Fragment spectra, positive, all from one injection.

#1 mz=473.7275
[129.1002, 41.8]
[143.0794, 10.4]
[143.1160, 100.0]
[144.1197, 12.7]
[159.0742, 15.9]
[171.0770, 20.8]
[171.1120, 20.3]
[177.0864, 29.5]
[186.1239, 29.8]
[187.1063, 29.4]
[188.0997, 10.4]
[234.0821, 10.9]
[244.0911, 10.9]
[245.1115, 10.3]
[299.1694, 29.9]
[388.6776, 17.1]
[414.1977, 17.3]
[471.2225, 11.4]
No confident formula. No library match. Eluted at 119 s.

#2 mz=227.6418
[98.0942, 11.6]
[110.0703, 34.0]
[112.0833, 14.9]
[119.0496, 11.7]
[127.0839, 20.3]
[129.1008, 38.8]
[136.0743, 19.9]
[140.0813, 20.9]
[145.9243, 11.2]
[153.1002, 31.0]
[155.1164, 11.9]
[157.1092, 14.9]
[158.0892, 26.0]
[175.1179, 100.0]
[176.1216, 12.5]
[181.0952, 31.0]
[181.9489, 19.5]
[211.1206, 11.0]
No confident formula. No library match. Eluted at 119 s.

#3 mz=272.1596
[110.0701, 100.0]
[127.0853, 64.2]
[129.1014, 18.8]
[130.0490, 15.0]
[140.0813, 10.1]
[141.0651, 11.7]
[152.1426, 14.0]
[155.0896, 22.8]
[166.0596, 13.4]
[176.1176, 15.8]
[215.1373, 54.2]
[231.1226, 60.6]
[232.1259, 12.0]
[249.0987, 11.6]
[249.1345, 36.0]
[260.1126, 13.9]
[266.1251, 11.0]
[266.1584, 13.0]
C12H22N3O4+; most likely C12H21N3O4 as [M+H]+. No structure assigned. Eluted at 120 s.
Ranked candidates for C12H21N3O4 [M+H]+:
- Gly-Pro-Val, CC(C)C(NC(=O)C1CCCN1C(=O)CN)C(=O)O: 29%
- none of these: 71%
Annotated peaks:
- 110.0701: C5H8N3+
- 127.0853: C6H11N2O+
- 129.1014: C6H13N2O+
- 130.0490: C5H8NO3+
- 140.0813: C6H10N3O+
- 141.0651: C6H9N2O2+
- 152.1426: C10H18N+
- 176.1176: C10H14N3+
- 215.1373: C10H19N2O3+

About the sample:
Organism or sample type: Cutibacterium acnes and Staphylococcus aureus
MS platform: maXis
Sample metadata: strain: KPA171202 and JE2; method: C18 reversed phase, ESI positive, maXis Q-TOF; material: culture supernatant XAD16 extract; setting: anaerobic culture; medium: BHI liquid medium; treatment: coculture
Project: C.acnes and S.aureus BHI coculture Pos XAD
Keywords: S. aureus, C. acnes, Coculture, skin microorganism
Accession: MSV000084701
